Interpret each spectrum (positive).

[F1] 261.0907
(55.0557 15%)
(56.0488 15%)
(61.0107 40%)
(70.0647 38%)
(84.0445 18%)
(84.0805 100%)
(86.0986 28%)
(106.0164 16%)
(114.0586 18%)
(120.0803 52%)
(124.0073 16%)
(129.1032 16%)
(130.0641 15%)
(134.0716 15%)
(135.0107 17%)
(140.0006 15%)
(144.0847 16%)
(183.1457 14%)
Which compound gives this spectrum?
Tentative composition C10H17N2O4S+. This ion alone may not settle the call. Estimated probability 0.78. It comes off at 7.7 min.

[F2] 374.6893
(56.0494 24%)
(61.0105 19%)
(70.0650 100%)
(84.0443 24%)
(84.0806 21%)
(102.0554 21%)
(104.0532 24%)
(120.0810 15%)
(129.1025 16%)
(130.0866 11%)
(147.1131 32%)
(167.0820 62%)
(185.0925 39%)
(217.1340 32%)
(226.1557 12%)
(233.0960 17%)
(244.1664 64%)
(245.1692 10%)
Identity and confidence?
Small ions: 167.0820 C8H11N2O2+, 147.1131 C6H15N2O2+, 84.0443 C4H6NO+, 70.0650 C4H8N+, 56.0494 C3H6N+. Possible markers: 84.0443 (glutamate or glutamine fragment), 70.0650 (proline immonium). No confident formula. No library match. It comes off at 7.7 min.

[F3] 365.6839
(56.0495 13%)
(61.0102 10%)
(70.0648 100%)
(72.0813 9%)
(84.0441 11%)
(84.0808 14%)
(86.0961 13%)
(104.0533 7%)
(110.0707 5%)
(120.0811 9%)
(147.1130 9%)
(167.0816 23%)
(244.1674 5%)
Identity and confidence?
Small ions: 86.0961 C5H12N+, 84.0808 C5H10N+, 84.0441 C4H6NO+, 70.0648 C4H8N+, 56.0495 C3H6N+. Possible markers: 70.0648 (proline immonium). No confident formula. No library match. It comes off at 7.7 min.

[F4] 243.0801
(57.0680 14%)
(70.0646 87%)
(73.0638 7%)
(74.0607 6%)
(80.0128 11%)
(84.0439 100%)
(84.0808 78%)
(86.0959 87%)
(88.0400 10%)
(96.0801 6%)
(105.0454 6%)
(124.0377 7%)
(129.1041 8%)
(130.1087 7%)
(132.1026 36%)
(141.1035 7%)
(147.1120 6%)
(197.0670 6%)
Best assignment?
Ion C10H15N2O3S+, likely [M+H]+ of C10H14N2O3S; structure open. This scan alone may not settle the call. Estimated probability 0.73. It comes off at 7.7 min.

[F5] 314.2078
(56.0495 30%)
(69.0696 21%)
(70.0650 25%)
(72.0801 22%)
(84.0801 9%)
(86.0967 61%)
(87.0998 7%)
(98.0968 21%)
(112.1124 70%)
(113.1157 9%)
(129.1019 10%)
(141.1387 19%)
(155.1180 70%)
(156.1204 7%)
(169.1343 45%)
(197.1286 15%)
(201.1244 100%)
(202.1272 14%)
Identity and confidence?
Fragment formulas: 201.1244 C9H17N2O3+, 155.1180 C8H15N2O+. Tentative composition C15H28N3O4+. Estimated probability 0.81. It comes off at 7.7 min.

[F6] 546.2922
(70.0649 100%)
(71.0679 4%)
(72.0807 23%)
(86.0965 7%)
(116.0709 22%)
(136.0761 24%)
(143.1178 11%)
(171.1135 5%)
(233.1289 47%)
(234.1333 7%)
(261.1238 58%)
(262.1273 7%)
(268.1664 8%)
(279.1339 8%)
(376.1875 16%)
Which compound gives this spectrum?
Peaks explained: 261.1238 C14H17N2O3+, 233.1289 C13H17N2O2+, 70.0649 C4H8N+. Tentatively CC(N)C(=O)NC(C(=O)N1CCCC1C(=O)NC(Cc1ccc(O)cc1)C(=O)N1CCCC1C(=O)O)C(C)C or a related isomer (C27H39N5O7, [M+H]+). Likely class: Polypeptides. Estimated probability 0.57. It comes off at 7.7 min.
Possible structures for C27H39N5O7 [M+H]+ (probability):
- CC(N)C(=O)NC(C(=O)N1CCCC1C(=O)NC(Cc1ccc(O)cc1)C(=O)N1CCCC1C(=O)O)C(C)C, p=57%
- something else, p=43%

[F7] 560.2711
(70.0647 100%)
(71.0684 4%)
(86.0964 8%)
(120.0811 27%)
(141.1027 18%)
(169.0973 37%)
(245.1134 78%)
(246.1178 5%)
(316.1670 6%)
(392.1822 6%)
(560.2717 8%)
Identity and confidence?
Fragments: 245.1134 C10H17N2O5+, 70.0647 C4H8N+. [M+H]+ of C27H37N5O8; probably CC(N)C(=O)N1CCCC1C(=O)NC(Cc1ccccc1)C(=O)N1CCCC1C(=O)NC(CCC(=O)O)C(=O)O or a near isomer. Likely class: Polypeptides. Estimated probability 0.77. It comes off at 7.7 min.
Possible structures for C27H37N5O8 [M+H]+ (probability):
- CC(N)C(=O)N1CCCC1C(=O)NC(Cc1ccccc1)C(=O)N1CCCC1C(=O)NC(CCC(=O)O)C(=O)O, p=77%
- something else, p=23%

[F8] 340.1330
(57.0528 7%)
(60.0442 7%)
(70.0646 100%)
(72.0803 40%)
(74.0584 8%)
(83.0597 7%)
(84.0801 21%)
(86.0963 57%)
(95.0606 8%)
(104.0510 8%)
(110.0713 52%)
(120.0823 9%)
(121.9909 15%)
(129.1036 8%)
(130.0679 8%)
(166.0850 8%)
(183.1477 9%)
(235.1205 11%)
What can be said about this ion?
Tentative composition C15H22N3O4S+. This scan alone may not settle the call. Estimated probability 0.79. It comes off at 7.7 min.

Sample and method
Source: Pseudomonas aeruginosa
Acquired on: timsTOF Pro
Preparation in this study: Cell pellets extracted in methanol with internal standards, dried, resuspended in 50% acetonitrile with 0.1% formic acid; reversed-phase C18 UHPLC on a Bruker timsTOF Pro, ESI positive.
Sample metadata: method: reversed-phase C18 LC-MS, ESI positive, timsTOF Pro; strain: isolate CH4528; material: bacterial cell pellet; medium: LB medium; time: grown to OD600 about 2; extract: methanol
Dataset: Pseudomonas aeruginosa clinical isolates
